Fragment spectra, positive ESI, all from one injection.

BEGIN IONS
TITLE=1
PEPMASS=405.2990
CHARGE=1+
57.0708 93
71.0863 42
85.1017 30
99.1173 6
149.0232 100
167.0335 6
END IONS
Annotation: C25H41O4+; most likely C25H40O4 as [M+H]+. No structure assigned. Retention 48.7 min.
Peaks:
- 167.0335 C8H7O4+
- 149.0232 C8H5O3+
- 99.1173 C7H15+
- 85.1017 C6H13+
- 71.0863 C5H11+
- 57.0708 C4H9+
Ranked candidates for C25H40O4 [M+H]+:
- 1-O-heptyl 2-O-(8-methylnonyl) benzene-1,2-dicarboxylate, CCCCCCCOC(=O)c1ccccc1C(=O)OCCCCCCCC(C)C, p=0.20
- CC(C)CCCCCCCOC(=O)c1ccccc1C(=O)OCCCCC(C)C (in silico), p=0.10
- CC(C)CCCCCCOC(=O)c1ccccc1C(=O)OCCCCCC(C)C, p=0.05
- CCCCCCCCCCOC(=O)c1ccccc1C(=O)OC(C(C)C)C(C)C, p=0.04
- other, p=0.61

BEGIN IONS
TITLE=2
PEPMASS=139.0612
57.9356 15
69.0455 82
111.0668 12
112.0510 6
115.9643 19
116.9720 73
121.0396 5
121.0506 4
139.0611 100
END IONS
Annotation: Precursor loses CO to 111.0668. By mass alone: 112.0510 C4H6N3O+, 111.0668 C4H7N4+. Retention 49.0 min.

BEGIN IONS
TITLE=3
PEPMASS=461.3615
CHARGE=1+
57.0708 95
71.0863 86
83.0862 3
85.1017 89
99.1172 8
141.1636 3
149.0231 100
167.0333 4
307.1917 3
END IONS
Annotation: Tentatively CC(C)CCCCCCCCOC(=O)c1ccccc1C(=O)OCCCCCCCC(C)C or a related isomer (C29H48O4, [M+H]+). Likely class: Benzene and substituted derivatives. Retention 49.9 min.
Peaks:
- 149.0231 C8H5O3+
- 99.1172 C7H15+
- 85.1017 C6H13+
- 71.0863 C5H11+
- 57.0708 C4H9+
Ranked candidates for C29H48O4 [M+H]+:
- CC(C)CCCCCCCCOC(=O)c1ccccc1C(=O)OCCCCCCCC(C)C, p=0.16
- 1-O-decyl 2-O-undecyl benzene-1,2-dicarboxylate, CCCCCCCCCCCOC(=O)c1ccccc1C(=O)OCCCCCCCCCC, p=0.08
- CC(C)CCCCCCCCCCOC(=O)c1ccccc1C(=O)OCCCCCC(C)C, p=0.05
- 1-O-decyl 2-O-(9-methyldecyl) benzene-1,2-dicarboxylate, CCCCCCCCCCOC(=O)c1ccccc1C(=O)OCCCCCCCCC(C)C, p=0.04
- 2-O-(8-methylnonyl) 1-O-undecyl benzene-1,2-dicarboxylate, CCCCCCCCCCCOC(=O)c1ccccc1C(=O)OCCCCCCCC(C)C, p=0.03
- other, p=0.64

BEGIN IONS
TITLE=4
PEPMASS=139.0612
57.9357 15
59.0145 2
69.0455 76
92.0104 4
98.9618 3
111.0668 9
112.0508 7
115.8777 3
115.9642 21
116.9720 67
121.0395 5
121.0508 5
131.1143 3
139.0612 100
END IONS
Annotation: Precursor loses CO to 111.0668. By mass alone: 121.0508 C5H5N4+, 112.0508 C4H6N3O+, 111.0668 C4H7N4+. Retention 50.0 min.

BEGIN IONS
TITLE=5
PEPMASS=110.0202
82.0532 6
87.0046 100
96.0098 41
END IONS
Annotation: Probably not a sample metabolite as such: magnesium adduct ion, MgC2H4N3O+. Retention 48.0 min.

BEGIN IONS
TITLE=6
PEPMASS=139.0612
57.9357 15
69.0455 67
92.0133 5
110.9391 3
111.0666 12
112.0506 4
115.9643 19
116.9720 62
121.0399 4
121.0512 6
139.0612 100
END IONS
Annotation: Precursor loses CO to 111.0666. By mass alone: 121.0512 C5H5N4+, 112.0506 C4H6N3O+, 111.0666 C4H7N4+. Retention 48.2 min.

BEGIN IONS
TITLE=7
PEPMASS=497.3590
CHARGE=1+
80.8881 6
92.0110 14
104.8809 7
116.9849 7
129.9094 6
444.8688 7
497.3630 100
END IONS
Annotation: Composition C30H50NaO4+; not identified further. Another ion of the same compound would help confirm this. Retention 47.5 min.

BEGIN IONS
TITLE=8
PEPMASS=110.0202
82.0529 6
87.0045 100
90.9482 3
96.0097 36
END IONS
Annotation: Probably not a sample metabolite as such: magnesium adduct ion, MgC2H4N3O+. Retention 49.6 min.

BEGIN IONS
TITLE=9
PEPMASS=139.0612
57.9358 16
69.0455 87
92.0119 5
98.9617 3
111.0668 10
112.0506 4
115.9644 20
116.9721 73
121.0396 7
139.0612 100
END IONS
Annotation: Precursor loses CO to 111.0668. By mass alone: 111.0668 C4H7N4+. Retention 47.3 min.

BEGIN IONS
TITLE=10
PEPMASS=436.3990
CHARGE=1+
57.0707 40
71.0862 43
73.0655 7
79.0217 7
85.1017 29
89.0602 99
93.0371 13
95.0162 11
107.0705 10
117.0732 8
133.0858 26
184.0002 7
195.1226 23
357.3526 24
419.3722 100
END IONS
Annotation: C24H54NO5+; most likely C24H50O5 as [M+NH4]+. No structure assigned. Retention 47.7 min.
Peaks:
- 195.1226 C8H19O5+
- 107.0705 C4H11O3+
- 85.1017 C6H13+
- 73.0655 C4H9O+
- 71.0862 C5H11+
- 57.0707 C4H9+
Ranked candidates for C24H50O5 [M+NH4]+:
- 2-[2-[2-(2-hexadecoxyethoxy)ethoxy]ethoxy]ethanol, CCCCCCCCCCCCCCCCOCCOCCOCCOCCO, p=0.49
- other, p=0.51

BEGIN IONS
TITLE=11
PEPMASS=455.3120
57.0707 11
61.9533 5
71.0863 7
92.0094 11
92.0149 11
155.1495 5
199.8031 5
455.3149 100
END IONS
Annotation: Composition C27H44NaO4+; not identified further. Another ion of the same compound would help confirm this. Retention 47.1 min.

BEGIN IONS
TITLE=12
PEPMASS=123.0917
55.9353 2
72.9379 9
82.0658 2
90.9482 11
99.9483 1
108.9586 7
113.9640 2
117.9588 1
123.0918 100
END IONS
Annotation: Ion formula probably C7H11N2+. The call may need more than this one scan. Retention 47.4 min.

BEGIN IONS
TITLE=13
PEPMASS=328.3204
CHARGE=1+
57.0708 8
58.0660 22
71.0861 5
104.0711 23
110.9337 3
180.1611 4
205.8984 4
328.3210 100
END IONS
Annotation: [M+H]+ of C20H41NO2; probably carboxymethyl-hexadecyl-dimethylazanium, CCCCCCCCCCCCCCCC[N+](C)(C)CC(=O)[O-] or a near isomer. Likely class: Carboxylic acids and derivatives. Retention 47.3 min.
Peaks:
- 328.3210 C20H42NO2+ (precursor)
- 104.0711 C4H10NO2+
- 71.0861 C5H11+
- 58.0660 C3H8N+
- 57.0708 C4H9+
Ranked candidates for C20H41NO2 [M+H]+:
- carboxymethyl-hexadecyl-dimethylazanium, CCCCCCCCCCCCCCCC[N+](C)(C)CC(=O)[O-], p=0.80
- other, p=0.20

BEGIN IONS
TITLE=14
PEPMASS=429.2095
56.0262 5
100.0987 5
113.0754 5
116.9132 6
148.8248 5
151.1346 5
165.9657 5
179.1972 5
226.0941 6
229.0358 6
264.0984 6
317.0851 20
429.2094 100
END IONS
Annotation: Ion formula probably C20H38NaO4S2+. Another ion of the same compound would help confirm this. Retention 48.8 min.

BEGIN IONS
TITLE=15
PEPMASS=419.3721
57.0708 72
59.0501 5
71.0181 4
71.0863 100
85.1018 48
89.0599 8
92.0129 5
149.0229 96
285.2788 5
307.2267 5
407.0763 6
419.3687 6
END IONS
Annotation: Ion formula probably C24H51O5+. Retention 47.0 min.
Peaks:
- 285.2788 C18H37O2+
- 85.1018 C6H13+
- 71.0863 C5H11+
- 59.0501 C3H7O+
- 57.0708 C4H9+
Ranked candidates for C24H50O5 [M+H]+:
- 2-[2-[2-(2-hexadecoxyethoxy)ethoxy]ethoxy]ethanol, CCCCCCCCCCCCCCCCOCCOCCOCCOCCO, p=0.31
- other, p=0.69

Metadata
Mass spectrometer: Q Exactive
Study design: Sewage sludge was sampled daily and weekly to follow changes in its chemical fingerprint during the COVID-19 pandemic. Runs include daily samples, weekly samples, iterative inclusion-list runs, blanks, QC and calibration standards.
Method: iterative inclusion list acquisition
Material: sewage sludge
Study: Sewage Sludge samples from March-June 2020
